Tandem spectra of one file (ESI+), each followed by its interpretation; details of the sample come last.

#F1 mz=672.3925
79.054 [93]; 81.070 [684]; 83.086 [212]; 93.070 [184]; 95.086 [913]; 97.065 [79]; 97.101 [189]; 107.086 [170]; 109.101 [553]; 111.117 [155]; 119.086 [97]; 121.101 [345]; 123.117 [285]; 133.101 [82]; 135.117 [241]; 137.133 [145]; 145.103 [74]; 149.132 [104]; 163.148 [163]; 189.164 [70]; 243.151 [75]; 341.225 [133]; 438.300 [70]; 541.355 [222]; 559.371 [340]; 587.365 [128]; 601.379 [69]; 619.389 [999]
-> Low-mass fragments fit 163.148 C12H19+, 149.132 C11H17+, 137.133 C10H17+, 135.117 C10H15+, 123.117 C9H15+, 119.086 C9H11+, 111.117 C8H15+, 109.101 C8H13+, 107.086 C8H11+, 97.101 C7H13+, 97.065 C6H9O+, 95.086 C7H11+, 93.070 C7H9+, 83.086 C6H11+, 81.070 C6H9+, 79.054 C6H7+. No formula scored well. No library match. Retention time: 776 s.

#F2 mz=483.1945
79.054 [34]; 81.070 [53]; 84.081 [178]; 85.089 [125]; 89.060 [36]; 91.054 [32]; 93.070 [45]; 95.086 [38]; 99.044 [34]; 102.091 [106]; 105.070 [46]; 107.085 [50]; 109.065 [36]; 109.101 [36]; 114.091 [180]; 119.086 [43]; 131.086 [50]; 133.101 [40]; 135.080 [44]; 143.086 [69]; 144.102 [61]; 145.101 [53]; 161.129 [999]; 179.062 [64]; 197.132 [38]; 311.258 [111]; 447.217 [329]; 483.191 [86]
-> Neutral losses: HCl to 447.217. Low-mass fragments fit 161.129 C7H17N2O2+, 144.102 C7H14NO2+, 143.086 C11H11+, 114.091 C6H12NO+, 107.085 C8H11+, 102.091 C5H12NO+, 84.081 C5H10N+, 81.070 C6H9+. Often a marker: 84.081 (lysine or pipecolate immonium); isomers are possible. No formula scored well. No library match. Retention time: 442 s.

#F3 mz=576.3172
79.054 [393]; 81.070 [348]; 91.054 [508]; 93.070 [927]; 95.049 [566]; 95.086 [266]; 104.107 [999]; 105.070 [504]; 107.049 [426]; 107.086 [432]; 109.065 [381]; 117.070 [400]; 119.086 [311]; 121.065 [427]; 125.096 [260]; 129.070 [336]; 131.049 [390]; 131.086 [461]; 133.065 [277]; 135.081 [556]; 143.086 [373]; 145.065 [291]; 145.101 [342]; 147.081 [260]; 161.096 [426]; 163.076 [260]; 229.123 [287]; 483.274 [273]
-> Tentative formulas, best first: C31H46NO9+ 0.85. If C31H46NO9+: assigned ions: 483.274 C29H39O6+, 229.123 C15H17O2+, 163.076 C10H11O2+, 161.096 C11H13O+, 147.081 C10H11O+, 145.065 C10H9O+, 143.086 C11H11+, 135.081 C9H11O+, 133.065 C9H9O+, 131.086 C10H11+, 131.049 C9H7O+, 129.070 C10H9+, 125.096 C8H13O+, 121.065 C8H9O+, 119.086 C9H11+, 117.070 C9H9+, 109.065 C7H9O+, 107.086 C8H11+, 107.049 C7H7O+, 105.070 C8H9+, 95.086 C7H11+, 95.049 C6H7O+, 93.070 C7H9+, 91.054 C7H7+, 81.070 C6H9+, 79.054 C6H7+. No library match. Retention time: 559 s.

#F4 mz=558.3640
79.055 [50] = C6H7+; 81.070 [60] = C6H9+; 86.097 [44] = C5H12N+; 89.060 [55] = C4H9O2+; 91.054 [69] = C7H7+; 93.070 [77] = C7H9+; 95.049 [46] = C6H7O+; 95.086 [71] = C7H11+; 102.055 [999] = C4H8NO2+; 104.107 [740] = C5H14NO+; 105.070 [62] = C8H9+; 107.086 [56] = C8H11+; 109.065 [38]; 109.101 [40] = C8H13+; 117.070 [45] = C9H9+; 119.086 [67] = C9H11+; 120.066 [95] = C4H10NO3+; 121.101 [58]; 131.086 [62] = C10H11+; 132.102 [133] = C6H14NO2+; 133.101 [57]; 135.081 [37]; 145.102 [57]; 147.117 [44] = C11H15+; 159.117 [48] = C12H15+; 184.073 [66]; 359.259 [74]; 520.366 [40]
-> Tentative composition C29H52NO9+. (p = 0.82). Retention time: 582 s.

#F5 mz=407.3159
79.055 [221] = C6H7+; 81.070 [641] = C6H9+; 83.049 [223] = C5H7O+; 93.070 [531] = C7H9+; 95.086 [630] = C7H11+; 97.065 [218] = C6H9O+; 105.070 [407] = C8H9+; 107.086 [819] = C8H11+; 109.101 [999] = C8H13+; 119.086 [484] = C9H11+; 121.101 [433]; 123.080 [219] = C8H11O+; 123.117 [215] = C9H15+; 125.096 [286] = C8H13O+; 133.101 [442]; 135.117 [242] = C10H15+; 143.107 [271] = C8H15O2+; 145.101 [325]; 147.117 [331] = C11H15+; 149.133 [379] = C11H17+; 159.117 [341] = C12H15+; 161.132 [263] = C12H17+; 165.128 [635] = C11H17O+; 173.132 [253] = C13H17+; 224.064 [239]; 226.043 [206]; 300.062 [220]; 371.220 [207]
-> Likely formula C25H42O4 ([M+H]+, ion C25H43O4+). (p = 0.85). Retention time: 625 s.

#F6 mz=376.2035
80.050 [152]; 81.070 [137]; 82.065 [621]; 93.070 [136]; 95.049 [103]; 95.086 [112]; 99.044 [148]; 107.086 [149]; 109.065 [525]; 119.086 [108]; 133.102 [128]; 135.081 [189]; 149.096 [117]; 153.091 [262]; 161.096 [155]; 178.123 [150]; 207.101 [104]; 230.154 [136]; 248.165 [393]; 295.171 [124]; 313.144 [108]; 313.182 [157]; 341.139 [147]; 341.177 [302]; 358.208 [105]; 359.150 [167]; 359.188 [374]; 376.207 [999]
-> Low-mass fragments fit 161.096 C11H13O+, 153.091 C9H13O2+, 149.096 C10H13O+, 135.081 C9H11O+, 119.086 C9H11+, 109.065 C7H9O+, 107.086 C8H11+, 99.044 C5H7O2+, 95.086 C7H11+, 95.049 C6H7O+, 93.070 C7H9+, 82.065 C5H8N+, 81.070 C6H9+, 80.050 C5H6N+. No formula scored well. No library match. Retention time: 478 s.

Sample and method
Source given for the study: Ocean Environmental Samples
Mass spectrometer: Q Exactive
Method: Q Exactive
Project: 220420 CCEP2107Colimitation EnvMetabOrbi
